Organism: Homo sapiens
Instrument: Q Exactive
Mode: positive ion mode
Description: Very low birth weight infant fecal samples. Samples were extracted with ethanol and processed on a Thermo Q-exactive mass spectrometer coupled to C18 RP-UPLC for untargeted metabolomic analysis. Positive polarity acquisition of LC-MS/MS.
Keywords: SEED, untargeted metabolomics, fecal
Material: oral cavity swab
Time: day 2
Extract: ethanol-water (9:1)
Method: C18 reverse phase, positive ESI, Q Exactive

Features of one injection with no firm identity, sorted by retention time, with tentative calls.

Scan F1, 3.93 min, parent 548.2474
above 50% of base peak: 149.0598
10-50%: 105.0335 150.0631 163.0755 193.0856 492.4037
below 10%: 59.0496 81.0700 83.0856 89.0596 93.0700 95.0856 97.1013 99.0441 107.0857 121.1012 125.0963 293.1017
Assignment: Best ion formula, uncertain: C28H38NO10+.
Peaks: 293.1017: C15H17O6+ | 193.0856: C11H13O3+ | 163.0755: C10H11O2+ | 149.0598: C9H9O2+ | 125.0963: C8H13O+ | 121.1012: C9H13+ | 107.0857: C8H11+ | 105.0335: C7H5O+ | 99.0441: C5H7O2+ | 97.1013: C7H13+ | 95.0856: C7H11+ | 93.0700: C7H9+ | 89.0596: C4H9O2+ | 83.0856: C6H11+ | 81.0700: C6H9+ | 59.0496: C3H7O+
Ranked candidates for C28H34O10 [M+NH4]+: bis[2-(2-benzoyloxyethoxy)ethyl] hexanedioate, O=C(CCCCC(=O)OCCOCCOC(=O)c1ccccc1)OCCOCCOC(=O)c1ccccc1: 0.30 | not listed: 0.70

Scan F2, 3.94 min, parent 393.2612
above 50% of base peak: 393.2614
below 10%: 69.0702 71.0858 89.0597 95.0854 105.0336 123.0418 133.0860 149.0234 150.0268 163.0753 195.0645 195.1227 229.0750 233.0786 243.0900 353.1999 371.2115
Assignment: Likely formula C21H38O5 ([M+Na]+, ion C21H38NaO5+). A better scan would help confirm this.
Peaks: 393.2614: precursor | 195.1227: C8H19O5+ | 163.0753: C10H11O2+ | 123.0418: C5H8NaO2+ | 105.0336: C7H5O+ | 95.0854: C7H11+ | 71.0858: C5H11+ | 69.0702: C5H9+

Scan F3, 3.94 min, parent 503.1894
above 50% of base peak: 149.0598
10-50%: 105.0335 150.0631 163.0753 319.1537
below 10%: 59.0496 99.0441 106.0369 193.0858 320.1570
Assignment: Likely formula C26H30O10 ([M+H]+, ion C26H31O10+). A better scan would help confirm this.
Peaks: 319.1537: C18H23O5+ | 193.0858: C11H13O3+ | 163.0753: C10H11O2+ | 149.0598: C9H9O2+ | 105.0335: C7H5O+ | 99.0441: C5H7O2+ | 59.0496: C3H7O+
Ranked candidates for C26H30O10 [M+H]+: O=C(CCC(=O)OCCOCCOC(=O)c1ccccc1)OCCOCCOC(=O)c1ccccc1 (in silico): 0.12 | not listed: 0.88

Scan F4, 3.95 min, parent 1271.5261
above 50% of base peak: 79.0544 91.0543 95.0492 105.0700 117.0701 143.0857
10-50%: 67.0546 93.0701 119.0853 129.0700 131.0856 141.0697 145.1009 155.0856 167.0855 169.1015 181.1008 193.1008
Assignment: Low-mass fragments fit 169.1015 C13H13+, 155.0856 C12H11+, 145.1009 C11H13+, 143.0857 C11H11+, 141.0697 C11H9+, 131.0856 C10H11+, 129.0700 C10H9+, 119.0853 C9H11+, 117.0701 C9H9+, 105.0700 C8H9+, 93.0701 C7H9+, 91.0543 C7H7+, 79.0544 C6H7+, 67.0546 C5H7+. Commonly read as 91.0543 (benzyl or tropylium), though other structures fit.

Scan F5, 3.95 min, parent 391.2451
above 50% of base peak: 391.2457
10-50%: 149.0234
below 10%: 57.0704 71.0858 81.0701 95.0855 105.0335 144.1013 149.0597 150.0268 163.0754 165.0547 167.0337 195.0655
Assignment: Likely formula C21H36O5 ([M+Na]+, ion C21H36NaO5+). A better scan would help confirm this.
Peaks: 391.2457: precursor | 195.0655: C10H11O4+ | 167.0337: C8H7O4+ | 165.0547: C9H9O3+ | 163.0754: C10H11O2+ | 149.0597: C9H9O2+ | 149.0234: C8H5O3+ | 105.0335: C7H5O+ | 95.0855: C7H11+ | 81.0701: C6H9+ | 71.0858: C5H11+ | 57.0704: C4H9+

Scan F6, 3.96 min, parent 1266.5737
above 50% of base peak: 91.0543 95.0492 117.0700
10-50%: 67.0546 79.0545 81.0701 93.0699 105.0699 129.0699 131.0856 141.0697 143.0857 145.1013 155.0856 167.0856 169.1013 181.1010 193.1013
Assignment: Low-mass fragments fit 169.1013 C13H13+, 155.0856 C12H11+, 145.1013 C11H13+, 143.0857 C11H11+, 141.0697 C11H9+, 131.0856 C10H11+, 129.0699 C10H9+, 117.0700 C9H9+, 105.0699 C8H9+, 93.0699 C7H9+, 91.0543 C7H7+, 81.0701 C6H9+, 79.0545 C6H7+, 67.0546 C5H7+. Commonly read as 91.0543 (benzyl or tropylium), though other structures fit.

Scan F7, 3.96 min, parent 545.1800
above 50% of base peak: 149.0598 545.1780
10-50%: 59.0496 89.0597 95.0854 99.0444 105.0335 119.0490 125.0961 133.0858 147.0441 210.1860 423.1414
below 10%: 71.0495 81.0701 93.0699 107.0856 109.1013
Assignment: Low-mass fragments fit 109.1013 C8H13+, 107.0856 C8H11+, 95.0854 C7H11+, 93.0699 C7H9+, 89.0597 C4H9O2+, 81.0701 C6H9+, 59.0496 C3H7O+. Commonly read as 89.0597 (polyethylene glycol unit), though other structures fit. Candidate ion formulas, none certain: C31H29O9+, score 0.32.

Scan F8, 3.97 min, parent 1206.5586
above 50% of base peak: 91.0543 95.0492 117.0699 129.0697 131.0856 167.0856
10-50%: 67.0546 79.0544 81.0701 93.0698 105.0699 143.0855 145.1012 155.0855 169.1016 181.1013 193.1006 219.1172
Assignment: Low-mass fragments fit 169.1016 C13H13+, 155.0855 C12H11+, 145.1012 C11H13+, 143.0855 C11H11+, 131.0856 C10H11+, 129.0697 C10H9+, 117.0699 C9H9+, 105.0699 C8H9+, 93.0698 C7H9+, 91.0543 C7H7+, 81.0701 C6H9+, 79.0544 C6H7+, 67.0546 C5H7+. Commonly read as 91.0543 (benzyl or tropylium), though other structures fit.

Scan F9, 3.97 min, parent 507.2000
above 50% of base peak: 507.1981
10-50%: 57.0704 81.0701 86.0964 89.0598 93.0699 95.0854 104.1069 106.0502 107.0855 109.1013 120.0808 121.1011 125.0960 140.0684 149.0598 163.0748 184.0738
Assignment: Low-mass fragments fit 121.1011 C9H13+, 120.0808 C8H10N+, 109.1013 C8H13+, 107.0855 C8H11+, 106.0502 C3H8NO3+, 104.1069 C5H14NO+, 95.0854 C7H11+, 93.0699 C7H9+, 89.0598 C4H9O2+, 86.0964 C5H12N+, 81.0701 C6H9+, 57.0704 C4H9+. Commonly read as 120.0808 (phenylalanine immonium), 104.1069 (choline), 89.0598 (polyethylene glycol unit), though other structures fit.

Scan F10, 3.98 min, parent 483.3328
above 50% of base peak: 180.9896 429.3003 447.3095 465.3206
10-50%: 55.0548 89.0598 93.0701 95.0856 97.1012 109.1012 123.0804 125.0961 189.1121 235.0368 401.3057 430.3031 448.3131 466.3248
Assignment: Best ion formula, uncertain: C27H47O7+. A better scan would help confirm this.
Peaks: 465.3206: C27H45O6+ (H2O lost) | 447.3095: C27H43O5+ (2 H2O lost) | 429.3003: C27H41O4+ (3 H2O lost) | 401.3057: C26H41O3+ (CH6O4 lost) | 189.1121: C9H17O4+ | 125.0961: C8H13O+ | 123.0804: C8H11O+ | 109.1012: C8H13+ | 97.1012: C7H13+ | 95.0856: C7H11+ | 93.0701: C7H9+ | 55.0548: C4H7+

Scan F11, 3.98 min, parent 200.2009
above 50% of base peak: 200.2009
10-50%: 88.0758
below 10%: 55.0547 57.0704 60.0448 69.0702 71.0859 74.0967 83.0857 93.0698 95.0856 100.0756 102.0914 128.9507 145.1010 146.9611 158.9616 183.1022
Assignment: [M+H]+ of C12H25NO; a weak lead is Dodecanamide, CCCCCCCCCCCC(N)=O or something close to it.
Peaks: 200.2009: precursor | 102.0914: C5H12NO+ (C7H14 lost) | 100.0756: C5H10NO+ | 95.0856: C7H11+ | 93.0698: C7H9+ | 88.0758: C4H10NO+ | 83.0857: C6H11+ | 74.0967: C4H12N+ | 71.0859: C5H11+ | 69.0702: C5H9+ | 60.0448: C2H6NO+ | 57.0704: C4H9+ | 55.0547: C4H7+
Ranked candidates for C12H25NO [M+H]+: Dodecanamide, CCCCCCCCCCCC(N)=O: 0.59 | not listed: 0.41

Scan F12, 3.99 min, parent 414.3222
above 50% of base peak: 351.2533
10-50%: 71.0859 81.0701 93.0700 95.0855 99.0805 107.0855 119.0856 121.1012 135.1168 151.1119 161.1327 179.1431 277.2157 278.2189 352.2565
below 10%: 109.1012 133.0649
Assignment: Best ion formula, uncertain: C23H44NO5+. A better scan would help confirm this.
Peaks: 351.2533: C21H35O4+ (C2H9NO lost) | 179.1431: C12H19O+ | 161.1327: C12H17+ | 151.1119: C10H15O+ | 135.1168: C10H15+ | 133.0649: C9H9O+ | 121.1012: C9H13+ | 119.0856: C9H11+ | 109.1012: C8H13+ | 107.0855: C8H11+ | 99.0805: C6H11O+ | 95.0855: C7H11+ | 93.0700: C7H9+ | 81.0701: C6H9+ | 71.0859: C5H11+

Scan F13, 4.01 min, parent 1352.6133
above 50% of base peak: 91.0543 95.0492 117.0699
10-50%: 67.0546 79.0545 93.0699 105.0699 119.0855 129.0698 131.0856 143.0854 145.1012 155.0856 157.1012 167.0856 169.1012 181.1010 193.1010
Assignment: Low-mass fragments fit 169.1012 C13H13+, 157.1012 C12H13+, 155.0856 C12H11+, 145.1012 C11H13+, 143.0854 C11H11+, 131.0856 C10H11+, 129.0698 C10H9+, 119.0855 C9H11+, 117.0699 C9H9+, 105.0699 C8H9+, 93.0699 C7H9+, 91.0543 C7H7+, 79.0545 C6H7+, 67.0546 C5H7+. Commonly read as 91.0543 (benzyl or tropylium), though other structures fit.

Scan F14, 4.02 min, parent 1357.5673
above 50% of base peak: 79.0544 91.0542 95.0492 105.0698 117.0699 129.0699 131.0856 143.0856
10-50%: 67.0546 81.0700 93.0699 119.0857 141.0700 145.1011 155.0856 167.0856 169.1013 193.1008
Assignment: Low-mass fragments fit 169.1013 C13H13+, 155.0856 C12H11+, 145.1011 C11H13+, 143.0856 C11H11+, 141.0700 C11H9+, 131.0856 C10H11+, 129.0699 C10H9+, 119.0857 C9H11+, 117.0699 C9H9+, 105.0698 C8H9+, 93.0699 C7H9+, 91.0542 C7H7+, 81.0700 C6H9+, 79.0544 C6H7+, 67.0546 C5H7+. Commonly read as 91.0542 (benzyl or tropylium), though other structures fit.

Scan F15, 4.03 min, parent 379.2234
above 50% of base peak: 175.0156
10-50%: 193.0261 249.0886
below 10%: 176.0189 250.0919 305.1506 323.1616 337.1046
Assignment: Candidate ion formulas, none certain: C18H36O6P+, score 0.41.
